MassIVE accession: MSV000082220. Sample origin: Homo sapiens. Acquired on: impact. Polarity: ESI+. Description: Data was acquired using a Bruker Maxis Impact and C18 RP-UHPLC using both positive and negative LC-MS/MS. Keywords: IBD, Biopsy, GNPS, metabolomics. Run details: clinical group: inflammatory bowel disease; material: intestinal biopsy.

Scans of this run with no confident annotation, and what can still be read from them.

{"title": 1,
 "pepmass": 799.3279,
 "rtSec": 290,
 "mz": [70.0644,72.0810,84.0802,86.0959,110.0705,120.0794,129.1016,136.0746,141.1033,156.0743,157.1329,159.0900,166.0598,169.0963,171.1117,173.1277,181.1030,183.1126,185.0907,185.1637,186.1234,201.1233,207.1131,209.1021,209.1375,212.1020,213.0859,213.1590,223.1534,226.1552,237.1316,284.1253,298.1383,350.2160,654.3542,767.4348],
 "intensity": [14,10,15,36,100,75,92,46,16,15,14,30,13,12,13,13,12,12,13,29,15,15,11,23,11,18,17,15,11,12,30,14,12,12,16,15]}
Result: Fragments with one fitting formula: 157.1329 C8H17N2O+, 110.0705 C5H8N3+, 86.0959 C5H12N+, 84.0802 C5H10N+, 72.0810 C4H10N+, 70.0644 C4H8N+. Commonly read as 110.0705 (histidine immonium), 86.0959 (leucine or isoleucine immonium), 84.0802 (lysine or pipecolate immonium), though other structures fit.

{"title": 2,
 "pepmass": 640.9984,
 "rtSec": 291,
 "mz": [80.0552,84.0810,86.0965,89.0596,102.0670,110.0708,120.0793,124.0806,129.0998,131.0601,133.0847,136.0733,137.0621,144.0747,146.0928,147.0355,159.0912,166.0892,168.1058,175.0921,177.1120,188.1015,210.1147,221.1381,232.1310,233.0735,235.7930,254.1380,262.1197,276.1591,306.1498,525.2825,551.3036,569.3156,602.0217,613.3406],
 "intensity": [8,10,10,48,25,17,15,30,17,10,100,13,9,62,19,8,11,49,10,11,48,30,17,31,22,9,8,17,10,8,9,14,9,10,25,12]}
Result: Fragments with one fitting formula: 159.0912 C10H11N2+, 131.0601 C8H7N2+, 110.0708 C5H8N3+, 89.0596 C4H9O2+, 86.0965 C5H12N+, 84.0810 C5H10N+. Commonly read as 110.0708 (histidine immonium), 89.0596 (polyethylene glycol unit), though other structures fit.

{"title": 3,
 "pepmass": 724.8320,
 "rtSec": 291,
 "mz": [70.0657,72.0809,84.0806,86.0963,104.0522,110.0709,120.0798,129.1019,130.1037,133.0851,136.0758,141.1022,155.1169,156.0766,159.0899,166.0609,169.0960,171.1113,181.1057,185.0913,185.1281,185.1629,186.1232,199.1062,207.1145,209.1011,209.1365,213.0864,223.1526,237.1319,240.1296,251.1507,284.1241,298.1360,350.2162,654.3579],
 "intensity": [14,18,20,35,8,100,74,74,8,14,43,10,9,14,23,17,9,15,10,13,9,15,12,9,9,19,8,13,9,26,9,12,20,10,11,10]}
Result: Fragments with one fitting formula: 141.1022 C7H13N2O+, 136.0758 C8H10NO+, 110.0709 C5H8N3+, 86.0963 C5H12N+, 84.0806 C5H10N+, 72.0809 C4H10N+. Commonly read as 136.0758 (tyrosine immonium), 110.0709 (histidine immonium), 86.0963 (leucine or isoleucine immonium), though other structures fit.

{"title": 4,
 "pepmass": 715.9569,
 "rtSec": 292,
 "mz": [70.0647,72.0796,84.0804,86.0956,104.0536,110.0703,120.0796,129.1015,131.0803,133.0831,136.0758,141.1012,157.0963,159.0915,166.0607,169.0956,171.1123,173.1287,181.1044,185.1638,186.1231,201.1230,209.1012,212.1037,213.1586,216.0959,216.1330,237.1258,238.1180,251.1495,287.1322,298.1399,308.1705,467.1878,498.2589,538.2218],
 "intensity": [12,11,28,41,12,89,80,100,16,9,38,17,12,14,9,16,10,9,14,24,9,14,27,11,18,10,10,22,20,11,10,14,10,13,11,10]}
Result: Fragments with one fitting formula: 171.1123 C8H15N2O2+, 159.0915 C10H11N2+, 136.0758 C8H10NO+, 131.0803 C5H11N2O2+, 110.0703 C5H8N3+, 86.0956 C5H12N+, 84.0804 C5H10N+, 70.0647 C4H8N+. Commonly read as 136.0758 (tyrosine immonium), 110.0703 (histidine immonium), 86.0956 (leucine or isoleucine immonium), though other structures fit.

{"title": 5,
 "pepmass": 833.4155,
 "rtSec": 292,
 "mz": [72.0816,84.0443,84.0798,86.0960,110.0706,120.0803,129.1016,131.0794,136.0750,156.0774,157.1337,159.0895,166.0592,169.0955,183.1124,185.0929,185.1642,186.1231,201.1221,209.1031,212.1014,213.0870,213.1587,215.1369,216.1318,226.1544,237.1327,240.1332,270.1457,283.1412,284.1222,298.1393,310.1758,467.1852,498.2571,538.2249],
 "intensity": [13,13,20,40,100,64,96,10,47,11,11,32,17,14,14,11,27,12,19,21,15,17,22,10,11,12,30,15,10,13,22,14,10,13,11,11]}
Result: Fragments with one fitting formula: 157.1337 C8H17N2O+, 110.0706 C5H8N3+, 86.0960 C5H12N+, 84.0798 C5H10N+, 84.0443 C4H6NO+. Commonly read as 110.0706 (histidine immonium), 86.0960 (leucine or isoleucine immonium), 84.0798 (lysine or pipecolate immonium), though other structures fit.

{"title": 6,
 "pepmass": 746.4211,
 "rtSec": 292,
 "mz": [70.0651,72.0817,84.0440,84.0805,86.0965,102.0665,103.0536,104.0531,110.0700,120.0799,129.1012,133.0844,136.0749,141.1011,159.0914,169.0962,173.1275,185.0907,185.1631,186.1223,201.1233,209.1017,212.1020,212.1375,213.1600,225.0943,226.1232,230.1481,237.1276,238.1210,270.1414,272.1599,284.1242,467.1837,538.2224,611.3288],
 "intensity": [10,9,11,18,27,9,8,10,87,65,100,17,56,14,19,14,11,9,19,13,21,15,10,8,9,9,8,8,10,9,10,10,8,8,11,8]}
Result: Fragments with one fitting formula: 159.0914 C10H11N2+, 103.0536 C8H7+, 86.0965 C5H12N+, 84.0805 C5H10N+, 84.0440 C4H6NO+, 70.0651 C4H8N+. Commonly read as 159.0914 (tryptophan immonium), 86.0965 (leucine or isoleucine immonium), 84.0805 (lysine or pipecolate immonium), though other structures fit.

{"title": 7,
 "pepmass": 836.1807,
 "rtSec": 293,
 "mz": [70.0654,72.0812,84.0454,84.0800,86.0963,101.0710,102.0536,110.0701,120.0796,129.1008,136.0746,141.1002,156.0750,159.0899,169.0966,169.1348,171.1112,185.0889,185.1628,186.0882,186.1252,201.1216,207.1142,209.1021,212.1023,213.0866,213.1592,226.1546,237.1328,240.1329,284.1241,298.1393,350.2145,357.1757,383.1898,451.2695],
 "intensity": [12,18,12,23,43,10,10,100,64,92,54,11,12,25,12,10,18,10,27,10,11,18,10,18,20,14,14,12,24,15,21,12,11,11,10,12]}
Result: Fragments with one fitting formula: 169.0966 C8H13N2O2+, 110.0701 C5H8N3+, 101.0710 C4H9N2O+, 86.0963 C5H12N+, 84.0800 C5H10N+, 72.0812 C4H10N+, 70.0654 C4H8N+. Commonly read as 110.0701 (histidine immonium), 86.0963 (leucine or isoleucine immonium), 84.0800 (lysine or pipecolate immonium), though other structures fit.

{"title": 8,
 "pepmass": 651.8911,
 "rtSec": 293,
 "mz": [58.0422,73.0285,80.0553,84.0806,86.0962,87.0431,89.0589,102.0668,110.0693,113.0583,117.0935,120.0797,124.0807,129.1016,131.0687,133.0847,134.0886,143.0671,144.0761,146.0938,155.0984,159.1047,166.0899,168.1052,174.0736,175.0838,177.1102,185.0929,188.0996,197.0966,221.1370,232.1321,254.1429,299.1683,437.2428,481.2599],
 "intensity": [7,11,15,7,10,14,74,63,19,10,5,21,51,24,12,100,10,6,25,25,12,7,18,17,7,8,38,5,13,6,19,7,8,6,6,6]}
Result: Fragments with one fitting formula: 144.0761 C5H10N3O2+, 89.0589 C4H9O2+, 87.0431 C4H7O2+, 86.0962 C5H12N+, 84.0806 C5H10N+, 73.0285 C3H5O2+. Commonly read as 89.0589 (polyethylene glycol unit), though other structures fit.

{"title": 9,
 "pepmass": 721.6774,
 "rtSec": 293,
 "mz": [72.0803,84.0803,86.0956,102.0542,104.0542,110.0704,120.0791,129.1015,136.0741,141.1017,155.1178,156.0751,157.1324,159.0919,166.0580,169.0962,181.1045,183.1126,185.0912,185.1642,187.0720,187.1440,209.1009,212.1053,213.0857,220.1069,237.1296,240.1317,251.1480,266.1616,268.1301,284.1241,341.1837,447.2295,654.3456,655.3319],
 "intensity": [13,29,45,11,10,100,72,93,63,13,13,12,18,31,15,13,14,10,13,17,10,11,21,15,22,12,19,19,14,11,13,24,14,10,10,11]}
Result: Fragments with one fitting formula: 155.1178 C8H15N2O+, 141.1017 C7H13N2O+, 110.0704 C5H8N3+, 102.0542 C4H8NO2+, 86.0956 C5H12N+, 84.0803 C5H10N+, 72.0803 C4H10N+. Commonly read as 110.0704 (histidine immonium), 86.0956 (leucine or isoleucine immonium), 84.0803 (lysine or pipecolate immonium), though other structures fit.

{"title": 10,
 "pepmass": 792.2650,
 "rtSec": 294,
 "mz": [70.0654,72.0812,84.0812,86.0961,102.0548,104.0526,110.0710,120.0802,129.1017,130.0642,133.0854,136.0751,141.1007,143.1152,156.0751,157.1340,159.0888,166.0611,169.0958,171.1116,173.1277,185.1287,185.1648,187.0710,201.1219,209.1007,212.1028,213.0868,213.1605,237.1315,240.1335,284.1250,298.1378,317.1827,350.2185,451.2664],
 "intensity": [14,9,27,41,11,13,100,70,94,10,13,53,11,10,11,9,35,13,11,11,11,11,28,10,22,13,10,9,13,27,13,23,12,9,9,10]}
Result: Fragments with one fitting formula: 133.0854 C6H13O3+, 130.0642 C9H8N+, 110.0710 C5H8N3+, 102.0548 C4H8NO2+, 86.0961 C5H12N+, 84.0812 C5H10N+, 72.0812 C4H10N+, 70.0654 C4H8N+. Commonly read as 110.0710 (histidine immonium), 86.0961 (leucine or isoleucine immonium), 84.0812 (lysine or pipecolate immonium), though other structures fit.

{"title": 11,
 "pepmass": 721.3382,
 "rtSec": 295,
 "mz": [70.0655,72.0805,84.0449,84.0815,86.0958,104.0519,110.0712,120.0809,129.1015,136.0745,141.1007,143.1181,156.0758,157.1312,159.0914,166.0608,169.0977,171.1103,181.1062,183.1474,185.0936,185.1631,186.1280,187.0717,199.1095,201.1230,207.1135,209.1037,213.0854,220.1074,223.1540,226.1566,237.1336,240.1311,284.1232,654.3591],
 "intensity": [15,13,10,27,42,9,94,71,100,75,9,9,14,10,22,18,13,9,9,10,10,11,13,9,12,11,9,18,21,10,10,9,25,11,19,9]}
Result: Fragments with one fitting formula: 159.0914 C10H11N2+, 156.0758 C6H10N3O2+, 143.1181 C7H15N2O+, 86.0958 C5H12N+, 84.0449 C4H6NO+, 72.0805 C4H10N+, 70.0655 C4H8N+. Commonly read as 159.0914 (tryptophan immonium), 86.0958 (leucine or isoleucine immonium), 70.0655 (proline immonium), though other structures fit.

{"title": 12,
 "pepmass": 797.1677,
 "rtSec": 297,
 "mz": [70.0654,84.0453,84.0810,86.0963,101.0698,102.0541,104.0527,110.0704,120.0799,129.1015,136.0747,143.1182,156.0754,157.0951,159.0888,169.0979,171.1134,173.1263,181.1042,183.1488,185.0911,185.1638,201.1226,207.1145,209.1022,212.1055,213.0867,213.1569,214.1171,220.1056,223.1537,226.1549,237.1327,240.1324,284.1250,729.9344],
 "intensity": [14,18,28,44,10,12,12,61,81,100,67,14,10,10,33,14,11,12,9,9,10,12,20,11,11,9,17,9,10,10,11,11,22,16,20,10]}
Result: Fragments with one fitting formula: 156.0754 C6H10N3O2+, 110.0704 C5H8N3+, 102.0541 C4H8NO2+, 101.0698 C4H9N2O+, 86.0963 C5H12N+, 84.0810 C5H10N+, 70.0654 C4H8N+. Commonly read as 110.0704 (histidine immonium), 86.0963 (leucine or isoleucine immonium), 84.0810 (lysine or pipecolate immonium), though other structures fit.

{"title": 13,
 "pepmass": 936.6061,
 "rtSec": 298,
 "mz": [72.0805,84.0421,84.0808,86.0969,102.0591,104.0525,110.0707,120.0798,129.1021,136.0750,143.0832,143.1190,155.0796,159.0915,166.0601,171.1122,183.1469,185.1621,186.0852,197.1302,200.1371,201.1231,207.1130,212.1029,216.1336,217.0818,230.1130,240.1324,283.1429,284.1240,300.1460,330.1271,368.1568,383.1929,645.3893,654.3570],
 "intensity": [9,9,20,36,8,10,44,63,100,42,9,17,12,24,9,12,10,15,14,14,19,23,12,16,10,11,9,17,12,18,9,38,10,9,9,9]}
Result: Fragments with one fitting formula: 171.1122 C8H15N2O2+, 159.0915 C10H11N2+, 110.0707 C5H8N3+, 86.0969 C5H12N+, 84.0808 C5H10N+, 72.0805 C4H10N+. Commonly read as 159.0915 (tryptophan immonium), 110.0707 (histidine immonium), 86.0969 (leucine or isoleucine immonium), though other structures fit.

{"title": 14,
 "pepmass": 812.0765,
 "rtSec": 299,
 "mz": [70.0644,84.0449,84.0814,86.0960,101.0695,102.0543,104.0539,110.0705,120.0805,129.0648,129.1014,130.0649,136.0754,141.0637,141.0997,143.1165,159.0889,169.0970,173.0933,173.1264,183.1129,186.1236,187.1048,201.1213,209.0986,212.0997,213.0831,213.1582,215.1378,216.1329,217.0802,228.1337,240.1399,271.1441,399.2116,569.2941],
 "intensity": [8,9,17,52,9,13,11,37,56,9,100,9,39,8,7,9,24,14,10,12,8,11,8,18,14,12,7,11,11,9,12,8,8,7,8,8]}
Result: Fragments with one fitting formula: 136.0754 C8H10NO+, 130.0649 C9H8N+, 129.0648 C5H9N2O2+, 110.0705 C5H8N3+, 102.0543 C4H8NO2+, 86.0960 C5H12N+, 84.0449 C4H6NO+, 70.0644 C4H8N+. Commonly read as 136.0754 (tyrosine immonium), 110.0705 (histidine immonium), 86.0960 (leucine or isoleucine immonium), though other structures fit.

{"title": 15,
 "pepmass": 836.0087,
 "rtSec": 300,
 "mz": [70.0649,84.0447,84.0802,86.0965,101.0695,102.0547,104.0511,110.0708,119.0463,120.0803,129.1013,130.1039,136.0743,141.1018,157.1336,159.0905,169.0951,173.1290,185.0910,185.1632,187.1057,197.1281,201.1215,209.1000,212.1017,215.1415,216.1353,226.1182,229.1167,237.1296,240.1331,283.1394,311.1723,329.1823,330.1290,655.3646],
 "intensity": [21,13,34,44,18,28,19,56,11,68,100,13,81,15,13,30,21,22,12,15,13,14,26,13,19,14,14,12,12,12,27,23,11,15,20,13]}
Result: Fragments with one fitting formula: 159.0905 C10H11N2+, 157.1336 C8H17N2O+, 141.1018 C7H13N2O+, 110.0708 C5H8N3+, 102.0547 C4H8NO2+, 86.0965 C5H12N+, 84.0802 C5H10N+, 84.0447 C4H6NO+, 70.0649 C4H8N+. Commonly read as 159.0905 (tryptophan immonium), 110.0708 (histidine immonium), 86.0965 (leucine or isoleucine immonium), though other structures fit.

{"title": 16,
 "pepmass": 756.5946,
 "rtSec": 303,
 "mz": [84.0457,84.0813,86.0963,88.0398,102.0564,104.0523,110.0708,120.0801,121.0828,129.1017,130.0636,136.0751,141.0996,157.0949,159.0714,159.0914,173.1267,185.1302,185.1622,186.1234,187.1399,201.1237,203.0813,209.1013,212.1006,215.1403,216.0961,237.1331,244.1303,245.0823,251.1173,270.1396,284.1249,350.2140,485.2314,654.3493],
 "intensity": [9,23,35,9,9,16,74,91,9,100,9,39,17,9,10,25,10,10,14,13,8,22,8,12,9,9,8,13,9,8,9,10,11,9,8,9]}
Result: Fragments with one fitting formula: 159.0914 C10H11N2+, 136.0751 C8H10NO+, 110.0708 C5H8N3+, 86.0963 C5H12N+, 84.0813 C5H10N+. Commonly read as 159.0914 (tryptophan immonium), 136.0751 (tyrosine immonium), 110.0708 (histidine immonium), though other structures fit.
